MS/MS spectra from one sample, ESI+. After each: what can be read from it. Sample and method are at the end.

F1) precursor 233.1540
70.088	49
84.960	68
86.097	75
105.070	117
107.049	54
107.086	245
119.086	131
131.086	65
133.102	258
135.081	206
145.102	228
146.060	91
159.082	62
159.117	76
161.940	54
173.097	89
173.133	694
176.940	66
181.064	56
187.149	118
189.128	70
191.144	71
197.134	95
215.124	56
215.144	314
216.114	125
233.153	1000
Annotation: Neutral losses: H2O to 215.144, 2 H2O to 197.134, CH2O2 to 187.149, C2H4O2 to 173.133. Fragments with one fitting formula: 173.133 C13H17+, 159.117 C12H15+, 135.081 C9H11O+, 133.102 C10H13+, 131.086 C10H11+, 119.086 C9H11+, 107.086 C8H11+, 107.049 C7H7O+, 105.070 C8H9+, 86.097 C5H12N+. Retention time: 2.3 min.

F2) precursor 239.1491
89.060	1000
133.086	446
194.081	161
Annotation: Tentatively pentaethylene glycol, OCCOCCOCCOCCOCCO (C10H22O6, [M+H]+). Estimated probability 0.52. Retention time: 0.8 min.
Fragment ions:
133.086 = C6H13O3+
89.060 = C4H9O2+
Chance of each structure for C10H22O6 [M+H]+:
pentaethylene glycol, OCCOCCOCCOCCOCCO (0.52)
not listed (0.48)

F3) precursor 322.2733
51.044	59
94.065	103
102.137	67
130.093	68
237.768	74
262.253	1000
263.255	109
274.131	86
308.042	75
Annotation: Neutral losses: C2H4O2 to 262.253. Fragments with one fitting formula: 94.065 C6H8N+. Ranked ion formulas (unconfirmed): C20H36NO2+, score 0.27. Retention time: 6.4 min.

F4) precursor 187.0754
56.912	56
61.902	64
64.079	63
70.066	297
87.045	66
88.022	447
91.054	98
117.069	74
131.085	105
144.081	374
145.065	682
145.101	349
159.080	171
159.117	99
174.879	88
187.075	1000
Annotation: Neutral losses: CO to 159.080, C2H2O to 145.065. Fragments with one fitting formula: 131.085 C10H11+, 91.054 C7H7+, 70.066 C4H8N+. Commonly read as 70.066 (proline immonium), though other structures fit. Retention time: 3.3 min.

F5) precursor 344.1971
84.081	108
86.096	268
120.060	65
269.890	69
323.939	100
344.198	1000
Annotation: Fragments with one fitting formula: 86.096 C5H12N+, 84.081 C5H10N+. Commonly read as 86.096 (leucine or isoleucine immonium), 84.081 (lysine or pipecolate immonium), though other structures fit. Retention time: 2.4 min.

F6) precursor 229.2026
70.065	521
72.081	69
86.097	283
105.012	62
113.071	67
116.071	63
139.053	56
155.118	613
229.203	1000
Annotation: Likely formula C11H24N4O ([M+H]+, ion C11H25N4O+). This scan alone may not settle the call. Estimated probability 0.78. Retention time: 2.5 min.
Fragment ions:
229.203 = C11H25N4O+ precursor
155.118 = C8H15N2O+ (loss of C3H10N2)
113.071 = C5H9N2O+
86.097 = C5H12N+
72.081 = C4H10N+
70.065 = C4H8N+
Chance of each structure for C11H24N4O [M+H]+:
NCCCNCCCCN1CCCNC1=O (in silico) (0.13)
N-(3-aminopropyl)-N'-(3-isocyanatopropyl)butane-1,4-diamine, NCCCNCCCCNCCCN=C=O (0.03)
not listed (0.84)

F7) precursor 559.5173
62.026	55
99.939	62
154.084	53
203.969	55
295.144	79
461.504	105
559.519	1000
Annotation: Tentative composition C34H68N2NaO2+. This ion alone may not settle the call. Retention time: 9.0 min.

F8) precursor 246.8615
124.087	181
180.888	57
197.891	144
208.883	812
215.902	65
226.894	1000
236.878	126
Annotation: Reads as inorganic or metal-containing ion. Estimated probability 0.80. Retention time: 11.9 min.

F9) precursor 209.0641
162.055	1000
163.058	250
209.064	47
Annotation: Likely formula C10H9NO4 ([M+H]+, ion C10H10NO4+). What was isolated is the M+1 isotope of that ion. Estimated probability 0.80. Retention time: 1.5 min.

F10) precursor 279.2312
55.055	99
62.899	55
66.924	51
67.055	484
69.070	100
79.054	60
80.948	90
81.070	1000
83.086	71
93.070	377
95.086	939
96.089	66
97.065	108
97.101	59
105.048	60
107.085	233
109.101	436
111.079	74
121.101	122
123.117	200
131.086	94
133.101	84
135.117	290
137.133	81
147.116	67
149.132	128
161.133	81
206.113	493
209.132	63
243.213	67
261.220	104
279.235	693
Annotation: Neutral losses: H2O to 261.220. Fragments with one fitting formula: 161.133 C12H17+, 149.132 C11H17+, 147.116 C11H15+, 137.133 C10H17+, 135.117 C10H15+, 133.101 C10H13+, 123.117 C9H15+, 121.101 C9H13+, 109.101 C8H13+, 107.085 C8H11+, 97.101 C7H13+, 97.065 C6H9O+, 95.086 C7H11+, 93.070 C7H9+, 83.086 C6H11+, 81.070 C6H9+, 79.054 C6H7+, 69.070 C5H9+, 67.055 C5H7+, 55.055 C4H7+. Retention time: 5.3 min.

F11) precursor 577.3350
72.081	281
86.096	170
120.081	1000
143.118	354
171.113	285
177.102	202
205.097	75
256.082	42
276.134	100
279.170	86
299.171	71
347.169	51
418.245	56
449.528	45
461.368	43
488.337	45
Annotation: Likely formula C28H44N6O7 ([M+H]+, ion C28H45N6O7+). Estimated probability 0.87. Retention time: 3.4 min.
Fragment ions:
418.245 = C21H32N5O4+
299.171 = C13H23N4O4+
279.170 = C15H23N2O3+
276.134 = C14H18N3O3+
256.082 = C11H14NO6+
205.097 = C11H13N2O2+
177.102 = C10H13N2O+
171.113 = C8H15N2O2+
143.118 = C7H15N2O+
120.081 = C8H10N+
86.096 = C5H12N+
72.081 = C4H10N+

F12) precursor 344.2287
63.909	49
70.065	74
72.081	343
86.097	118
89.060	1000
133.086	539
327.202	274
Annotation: Tentative composition C14H34NO8+. Estimated probability 0.57. Retention time: 2.2 min.
Fragment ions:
327.202 = C14H31O8+ (loss of NH3)
133.086 = C6H13O3+
89.060 = C4H9O2+

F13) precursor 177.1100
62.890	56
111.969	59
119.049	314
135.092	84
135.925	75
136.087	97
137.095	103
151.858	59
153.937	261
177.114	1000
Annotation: No confident match or formula. Retention time: 8.2 min.

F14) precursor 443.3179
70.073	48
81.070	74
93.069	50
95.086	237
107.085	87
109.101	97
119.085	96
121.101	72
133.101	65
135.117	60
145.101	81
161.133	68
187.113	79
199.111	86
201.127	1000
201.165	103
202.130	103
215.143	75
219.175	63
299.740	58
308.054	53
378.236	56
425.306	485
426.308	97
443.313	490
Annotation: Neutral losses: H2O to 425.306. Fragments with one fitting formula: 161.133 C12H17+, 145.101 C11H13+, 135.117 C10H15+, 133.101 C10H13+, 121.101 C9H13+, 119.085 C9H11+, 109.101 C8H13+, 107.085 C8H11+, 95.086 C7H11+, 93.069 C7H9+, 81.070 C6H9+. Retention time: 5.1 min.

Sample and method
Organism: Rattus norvegicus
MS platform: Q Exactive
Extract: 50% MeOH
Method: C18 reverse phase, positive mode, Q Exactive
Setting: site MI
Material: cecum
Dataset: CMI - SEED - Cecum Metabolomics
Tags: rat, cecum, SEED, CMI
